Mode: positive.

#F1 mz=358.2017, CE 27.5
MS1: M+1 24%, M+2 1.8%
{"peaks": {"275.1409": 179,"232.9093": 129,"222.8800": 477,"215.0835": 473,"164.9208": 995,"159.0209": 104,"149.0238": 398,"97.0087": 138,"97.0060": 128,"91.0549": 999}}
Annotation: Best ion formula, uncertain: C21H28NO4+. This spectrum alone may not be enough to confirm it. Much of the strong signal is not assigned to this ion. Retention time: 229 s.

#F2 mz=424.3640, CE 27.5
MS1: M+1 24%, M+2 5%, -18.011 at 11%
{"peaks": {"306.8522": 211,"239.1492": [467, "C10H23O6+"],"220.9349": 452,"164.9208": 125,"151.0967": [135, "C6H15O4+"],"149.1175": [148, "C7H17O3+"],"133.0862": 999,"97.0078": 223,"90.9773": 500,"89.0604": 978}}
Annotation: Tentatively Laureth-5, CCCCCCCCCCCCOCCOCCOCCOCCOCCO or a related isomer (C22H46O6, [M+NH4]+). Class: Organooxygen compounds. Retention time: 230 s.
Structure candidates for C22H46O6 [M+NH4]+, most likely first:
  0.59 Laureth-5, CCCCCCCCCCCCOCCOCCOCCOCCOCCO
  0.11 CCCCCCCCCCC(C)OCCOCCOCCOCCOCCO
  0.30 something else

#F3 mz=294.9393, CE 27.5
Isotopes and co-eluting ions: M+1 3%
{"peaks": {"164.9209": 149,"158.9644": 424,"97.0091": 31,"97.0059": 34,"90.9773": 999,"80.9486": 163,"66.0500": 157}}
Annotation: Likely inorganic or metal-containing ion. Retention time: 229 s.

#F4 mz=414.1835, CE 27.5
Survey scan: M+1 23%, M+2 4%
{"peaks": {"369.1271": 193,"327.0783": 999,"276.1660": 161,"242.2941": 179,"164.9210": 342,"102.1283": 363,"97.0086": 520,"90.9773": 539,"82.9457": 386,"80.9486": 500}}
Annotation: Neutral losses: C2H7N to 369.1271. By mass alone: 102.1283 C6H16N+. Retention time: 232 s.

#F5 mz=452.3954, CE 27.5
{"peaks": {"317.1964": 300,"239.1495": [380, "C10H23O6+"],"217.1074": 251,"163.1332": [779, "C8H19O3+"],"157.0865": [159, "C8H13O3+"],"155.0706": [647, "C8H11O3+"],"149.1174": [166, "C7H17O3+"],"145.1226": [608, "C8H17O2+"],"133.0863": 740,"89.0604": 999}}
Annotation: Ion C24H54NO6+, likely [M+NH4]+ of C24H50O6; structure open. The spectrum may be mixed. Retention time: 227 s.
Structure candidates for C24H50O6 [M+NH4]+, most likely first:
  0.19 CCCCCCCCCCCCCCOCCOCCOCCOCCOCCO
  0.09 CCCCCCCCCCOCCOCCOCCOCCOCCOCCCC
  0.72 something else

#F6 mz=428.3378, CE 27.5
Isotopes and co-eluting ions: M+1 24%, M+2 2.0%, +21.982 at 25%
{"peaks": {"309.2790": [105, "C20H37O2+"],"224.8769": 113,"164.9208": 238,"153.0914": [137, "C9H13O2+"],"135.0807": [141, "C9H11O+"],"97.0078": 127,"87.0448": [795, "C4H7O2+"],"85.1019": [593, "C6H13+"],"71.0864": [999, "C5H11+"],"57.0708": [306, "C4H9+"]}}
Annotation: Ion C24H46NO5+, likely [M+NH4]+ of C24H42O5; structure open. Retention time: 221 s.

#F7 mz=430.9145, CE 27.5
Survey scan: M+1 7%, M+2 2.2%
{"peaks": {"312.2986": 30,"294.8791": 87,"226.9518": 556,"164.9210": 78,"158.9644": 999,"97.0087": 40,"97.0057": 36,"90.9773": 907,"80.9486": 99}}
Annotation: Probably not a sample metabolite as such: salt cluster ion, C6H6O12Na7+. Retention time: 229 s.

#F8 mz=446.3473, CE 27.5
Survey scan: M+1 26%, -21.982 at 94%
{"peaks": {"174.9381": 32,"164.9209": 73,"106.9511": 64,"97.0063": 65,"90.9774": 38,"65.9691": 244,"65.9676": 45,"60.0817": [999, "C3H10N+"]}}
Annotation: Best ion formula, uncertain: C22H49NNaO6+. This ion alone may not settle the call. Retention time: 239 s.

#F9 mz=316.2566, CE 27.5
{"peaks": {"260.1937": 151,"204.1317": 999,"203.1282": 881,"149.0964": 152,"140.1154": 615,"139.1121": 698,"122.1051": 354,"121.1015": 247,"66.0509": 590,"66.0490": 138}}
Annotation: Composition C18H35O4+; not identified further. What was isolated is the M+1 isotope of that ion. The spectrum may be mixed. Retention time: 220 s.

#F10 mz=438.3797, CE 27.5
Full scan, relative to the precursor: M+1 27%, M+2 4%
{"peaks": {"239.1494": [588, "C10H23O6+"],"177.1126": 188,"151.0970": [120, "C6H15O4+"],"149.1177": [137, "C7H17O3+"],"133.0863": 999,"107.0709": [82, "C4H11O3+"],"97.0067": 125,"90.9773": 81,"89.0604": 893,"80.9486": 83}}
Annotation: Ion C23H52NO6+, likely [M+NH4]+ of C23H48O6; structure open. Class: Organooxygen compounds. Retention time: 234 s.
Structure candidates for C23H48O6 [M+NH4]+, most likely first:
  0.13 2-[2-[2-[2-(2-tridecoxyethoxy)ethoxy]ethoxy]ethoxy]ethanol, CCCCCCCCCCCCCOCCOCCOCCOCCOCCO
  0.08 CCCCCCCCCCCC(C)OCCOCCOCCOCCOCCO (in silico)
  0.03 CCCCCCCC(CCCCC)OCCOCCOCCOCCOCCO
  0.76 something else

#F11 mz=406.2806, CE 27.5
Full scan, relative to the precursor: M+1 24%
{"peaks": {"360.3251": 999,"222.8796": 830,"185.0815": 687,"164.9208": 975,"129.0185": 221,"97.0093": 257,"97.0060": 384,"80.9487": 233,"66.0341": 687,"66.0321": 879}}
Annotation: Best ion formula, uncertain: C20H40NO7+. A better scan would help confirm this. Much of the strong signal is not assigned to this ion. Retention time: 232 s.

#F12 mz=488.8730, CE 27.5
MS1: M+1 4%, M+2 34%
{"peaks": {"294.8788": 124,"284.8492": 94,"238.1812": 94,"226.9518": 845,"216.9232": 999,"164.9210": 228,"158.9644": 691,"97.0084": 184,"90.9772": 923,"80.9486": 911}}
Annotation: Likely inorganic or metal-containing ion. Retention time: 226 s.

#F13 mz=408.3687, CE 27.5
{"peaks": {"293.1730": 442,"271.1909": 999,"251.0473": 431,"195.1232": [495, "C8H19O5+"],"164.9211": 106,"133.0863": 343,"117.0915": [140, "C6H13O2+"],"99.0811": [539, "C6H11O+"],"89.0604": 467,"71.0863": [260, "C5H11+"]}}
Annotation: Best ion formula, uncertain: C22H50NO5+. This spectrum alone may not be enough to confirm it. The spectrum may be mixed. Retention time: 239 s.
Structure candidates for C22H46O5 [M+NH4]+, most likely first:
  0.19 2-[2-[2-(2-tetradecoxyethoxy)ethoxy]ethoxy]ethanol, CCCCCCCCCCCCCCOCCOCCOCCOCCO
  0.81 something else

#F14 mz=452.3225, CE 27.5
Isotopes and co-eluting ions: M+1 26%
{"peaks": {"317.1966": 296,"255.1597": 169,"239.1495": [326, "C10H23O6+"],"217.1074": [204, "C10H17O5+"],"163.1333": [848, "C8H19O3+ (piece *OCCOCCOCCCC)"],"155.0707": [497, "C8H11O3+"],"145.1227": [552, "C8H17O2+ (piece *CCOCCOCCCC)"],"133.0863": [682, "C6H13O3+"],"107.0708": [213, "C4H11O3+"],"89.0604": [999, "C4H9O2+"]}}
Annotation: [M+NH4]+ of C22H42O8, probably Bis[2-(2-butoxyethoxy)ethyl] hexandioate, CCCCOCCOCCOC(=O)CCCCC(=O)OCCOCCOCCCC. Retention time: 229 s.
Structure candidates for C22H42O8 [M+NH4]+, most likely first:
  0.71 Bis[2-(2-butoxyethoxy)ethyl] hexandioate, CCCCOCCOCCOC(=O)CCCCC(=O)OCCOCCOCCCC
  0.29 something else

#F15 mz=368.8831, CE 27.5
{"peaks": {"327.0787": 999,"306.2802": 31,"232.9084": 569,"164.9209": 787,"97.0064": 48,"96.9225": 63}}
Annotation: Likely inorganic or metal-containing ion. The spectrum may be mixed. Retention time: 231 s.

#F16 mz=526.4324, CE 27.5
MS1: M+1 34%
{"peaks": {"327.2022": [121, "C14H31O8+"],"239.1493": [70, "C10H23O6+"],"177.1126": 256,"149.1176": [109, "C7H17O3+"],"133.0863": 999,"128.9538": 102,"97.0058": 99,"89.0604": 908,"80.9486": 82,"66.0017": 500}}
Annotation: Ion C27H60NO8+, likely [M+NH4]+ of C27H56O8; structure open. Class: Organooxygen compounds. Retention time: 235 s.
Structure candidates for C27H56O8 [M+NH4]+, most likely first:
  0.27 CCCCCCCCCCCCCOCCOCCOCCOCCOCCOCCOCCO
  0.07 CC(C)CCCCCCCCCCOCCOCCOCCOCCOCCOCCOCCO
  0.04 CCCCCCCCCCCC(C)OCCOCCOCCOCCOCCOCCOCCO (in silico)
  0.62 something else

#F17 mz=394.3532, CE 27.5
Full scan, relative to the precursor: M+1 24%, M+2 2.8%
{"peaks": {"195.1232": [999, "C8H19O5+"],"163.0969": [641, "C7H15O4+"],"151.0968": [130, "C6H15O4+"],"133.0863": 679,"107.0710": [170, "C4H11O3+"],"103.0759": [153, "C5H11O2+"],"89.0604": 805,"87.0447": [436, "C4H7O2+"],"77.0605": [219, "C3H9O2+"],"66.0374": 318}}
Annotation: Best ion formula, uncertain: C21H48NO5+. Retention time: 224 s.
Structure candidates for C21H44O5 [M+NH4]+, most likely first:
  0.14 2-[2-[2-(2-tridecoxyethoxy)ethoxy]ethoxy]ethanol, CCCCCCCCCCCCCOCCOCCOCCOCCO
  0.86 something else

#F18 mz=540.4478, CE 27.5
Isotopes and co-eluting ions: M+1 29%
{"peaks": {"327.2023": [199, "C14H31O8+"],"306.8518": 170,"177.1127": 215,"133.0862": 918,"107.0709": [128, "C4H11O3+"],"97.0093": 101,"97.0065": 120,"89.0604": 999,"87.0448": [155, "C4H7O2+"],"73.0293": [134, "C3H5O2+"]}}
Annotation: Tentatively CCCCCCCCCCCCCCOCCOCCOCCOCCOCCOCCOCCO or a related isomer (C28H58O8, [M+NH4]+). Class: Organooxygen compounds. Retention time: 223 s.
Structure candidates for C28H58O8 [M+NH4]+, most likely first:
  0.52 CCCCCCCCCCCCCCOCCOCCOCCOCCOCCOCCOCCO
  0.48 something else

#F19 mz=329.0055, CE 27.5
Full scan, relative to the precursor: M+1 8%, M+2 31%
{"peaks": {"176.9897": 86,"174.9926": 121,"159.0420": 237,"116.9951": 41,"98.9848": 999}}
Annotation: Best ion formula, uncertain: C9H19Cl3O4P+. What was isolated is the M+2 isotope of that ion. Retention time: 232 s.

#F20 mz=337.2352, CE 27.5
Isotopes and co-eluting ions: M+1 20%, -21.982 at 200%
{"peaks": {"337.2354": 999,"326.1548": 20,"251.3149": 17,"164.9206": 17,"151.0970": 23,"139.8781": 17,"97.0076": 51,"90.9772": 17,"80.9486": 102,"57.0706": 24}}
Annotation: Composition C18H34NaO4+; not identified further. This ion alone may not settle the call. Retention time: 219 s.

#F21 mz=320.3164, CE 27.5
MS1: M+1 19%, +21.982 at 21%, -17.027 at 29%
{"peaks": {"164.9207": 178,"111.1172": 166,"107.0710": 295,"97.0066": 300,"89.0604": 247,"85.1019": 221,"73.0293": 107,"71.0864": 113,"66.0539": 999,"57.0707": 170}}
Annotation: Best ion formula, uncertain: C18H42NO3+. A better scan would help confirm this. Retention time: 227 s.

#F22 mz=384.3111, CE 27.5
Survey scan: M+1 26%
{"peaks": {"338.3416": 178,"303.3043": 176,"259.2057": 122,"177.0915": [825, "C11H13O2+"],"164.9211": 159,"149.0965": [474, "C10H13O+"],"97.0077": 243,"85.1019": [769, "C6H13+"],"71.0864": [999, "C5H11+"],"57.0708": [451, "C4H9+"]}}
Annotation: Best ion formula, uncertain: C22H42NO4+. Retention time: 239 s.

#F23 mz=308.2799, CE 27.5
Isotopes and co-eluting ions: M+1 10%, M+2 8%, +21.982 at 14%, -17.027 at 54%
{"peaks": {"166.9168": 138,"164.9209": 999,"151.0969": [823, "C6H15O4+"],"149.1174": [132, "C7H17O3+"],"133.0862": 226,"97.0064": 216,"89.0604": 794,"85.1018": [302, "C6H13+"],"71.0863": [229, "C5H11+"],"57.0708": [183, "C4H9+"]}}
Annotation: Ion C16H38NO4+, likely [M+NH4]+ of C16H34O4; structure open. Retention time: 234 s.
Structure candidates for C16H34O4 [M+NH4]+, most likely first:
  0.22 2-[2-(2-decoxyethoxy)ethoxy]ethanol, CCCCCCCCCCOCCOCCOCCO
  0.16 2-[2-(2-decan-2-yloxyethoxy)ethoxy]ethanol, CCCCCCCCC(C)OCCOCCOCCO
  0.03 2-[2-[2-(3-methylnonoxy)ethoxy]ethoxy]ethanol, CCCCCCC(C)CCOCCOCCOCCO
  0.03 2-[2-(2-decan-3-yloxyethoxy)ethoxy]ethanol, CCCCCCCC(CC)OCCOCCOCCO
  0.56 something else

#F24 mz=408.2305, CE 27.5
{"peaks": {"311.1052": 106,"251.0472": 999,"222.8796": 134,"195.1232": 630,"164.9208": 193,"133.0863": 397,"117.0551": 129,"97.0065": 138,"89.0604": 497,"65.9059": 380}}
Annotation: By mass alone: 133.0863 C6H13O3+, 117.0551 C5H9O3+, 89.0604 C4H9O2+. Commonly read as 133.0863 (polyethylene glycol unit), 89.0604 (polyethylene glycol unit), though other structures fit. The spectrum may be mixed. Retention time: 221 s.

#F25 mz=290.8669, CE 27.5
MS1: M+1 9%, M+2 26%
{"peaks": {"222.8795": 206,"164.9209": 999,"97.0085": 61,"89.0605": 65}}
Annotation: Likely inorganic or metal-containing ion. Retention time: 223 s.

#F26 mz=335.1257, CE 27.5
{"peaks": {"335.1256": [820, "C19H20NaO4+ (precursor)"],"209.0811": [137, "C11H13O4+"],"191.0703": [189, "C11H11O3+"],"164.9209": 168,"149.0237": [999, "C8H5O3+"],"90.9773": 183,"82.9455": 199,"80.9486": 426,"71.0863": [201, "C5H11+"],"57.0707": [186, "C4H9+"]}}
Annotation: Likely Benzyl butyl phthalate, CCCCOC(=O)c1ccccc1C(=O)OCc1ccccc1 or a close isomer (C19H20O4, [M+Na]+). Class: Benzene and substituted derivatives. This ion alone may not settle the call. The spectrum may be mixed. Retention time: 222 s.

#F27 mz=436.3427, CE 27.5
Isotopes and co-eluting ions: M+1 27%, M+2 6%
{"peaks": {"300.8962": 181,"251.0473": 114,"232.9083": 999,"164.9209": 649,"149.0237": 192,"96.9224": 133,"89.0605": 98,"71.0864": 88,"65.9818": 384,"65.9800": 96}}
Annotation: Best ion formula, uncertain: C26H46NO4+. Much of the strong signal is not assigned to this ion. Retention time: 231 s.

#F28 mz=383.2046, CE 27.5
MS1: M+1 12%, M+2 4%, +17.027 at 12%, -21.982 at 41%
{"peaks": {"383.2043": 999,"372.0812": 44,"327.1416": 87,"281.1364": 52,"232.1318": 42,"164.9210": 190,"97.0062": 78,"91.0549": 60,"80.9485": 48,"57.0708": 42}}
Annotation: Best ion formula, uncertain: C18H32NaO7+. Retention time: 228 s.

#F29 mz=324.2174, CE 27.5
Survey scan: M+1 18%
{"peaks": {"258.2345": 98,"209.0812": [209, "C11H13O4+"],"191.0714": 187,"151.9895": 94,"149.0236": [999, "C8H5O3+"],"143.9915": 104,"97.0086": 208,"97.0056": 178,"57.0707": [341, "C4H9+"],"57.0343": [93, "C3H5O+"]}}
Annotation: Ion C18H30NO4+, likely [M+NH4]+ of C18H26O4; structure open. Class: Benzene and substituted derivatives. A better scan would help confirm this. Retention time: 229 s.

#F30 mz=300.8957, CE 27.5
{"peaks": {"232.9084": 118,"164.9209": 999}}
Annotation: Likely inorganic or metal-containing ion. The spectrum may be mixed. Retention time: 225 s.

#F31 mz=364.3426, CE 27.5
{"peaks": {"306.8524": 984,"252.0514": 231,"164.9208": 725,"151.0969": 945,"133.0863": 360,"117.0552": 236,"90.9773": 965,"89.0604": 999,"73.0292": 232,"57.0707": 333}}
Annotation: Tentatively 2-[2-(2-tetradecoxyethoxy)ethoxy]ethanol, CCCCCCCCCCCCCCOCCOCCOCCO or a related isomer (C20H42O4, [M+NH4]+). Much of the strong signal is not assigned to this ion. The spectrum may be mixed. Retention time: 233 s.

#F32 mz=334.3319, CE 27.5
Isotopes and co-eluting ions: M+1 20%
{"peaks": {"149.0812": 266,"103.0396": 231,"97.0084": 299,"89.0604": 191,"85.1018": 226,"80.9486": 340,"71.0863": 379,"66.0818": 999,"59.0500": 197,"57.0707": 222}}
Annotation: Best ion formula, uncertain: C19H44NO3+. A better scan would help confirm this. Much of the strong signal is not assigned to this ion. Retention time: 226 s.

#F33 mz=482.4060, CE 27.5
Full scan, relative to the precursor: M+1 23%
{"peaks": {"306.8523": 111,"283.1757": [356, "C12H27O7+"],"177.1125": 252,"149.1176": [133, "C7H17O3+"],"133.0863": 875,"97.0084": 101,"89.0604": 999,"80.9485": 85,"66.0741": 186,"66.0721": 139}}
Annotation: Ion C25H56NO7+, likely [M+NH4]+ of C25H52O7; structure open. Class: Organooxygen compounds. Retention time: 227 s.
Structure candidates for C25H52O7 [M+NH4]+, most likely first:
  0.27 CCCCCCCCCCCCCOCCOCCOCCOCCOCCOCCO
  0.08 CCCCCCCCCCCC(C)OCCOCCOCCOCCOCCOCCO (in silico)
  0.65 something else

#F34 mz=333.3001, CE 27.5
{"peaks": {"204.1317": 467,"203.1284": 382,"151.0967": [444, "C6H15O4+"],"128.9539": 281,"89.0604": 999,"85.1019": [784, "C6H13+"],"80.9486": 575,"71.0863": [795, "C5H11+"],"59.0500": [361, "C3H7O+"],"57.0708": [806, "C4H9+"]}}
Annotation: Likely 2-[2-(2-tridecoxyethoxy)ethoxy]ethanol, CCCCCCCCCCCCCOCCOCCOCCO or a close isomer (C19H40O4, [M+H]+). The spectrum may be mixed. Retention time: 220 s.
Structure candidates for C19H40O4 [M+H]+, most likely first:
  0.71 2-[2-(2-tridecoxyethoxy)ethoxy]ethanol, CCCCCCCCCCCCCOCCOCCOCCO
  0.29 something else

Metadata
Organism or sample type: Homo sapiens
Mass spectrometer: Thermo Q Exactive Orbitrap
Extract: hexane phase
Material: Adipocyte spheroids
Method: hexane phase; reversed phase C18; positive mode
Strain: TERT-hWA
Treatment: adipogenic differentiation cocktail
Time: day 0
Study: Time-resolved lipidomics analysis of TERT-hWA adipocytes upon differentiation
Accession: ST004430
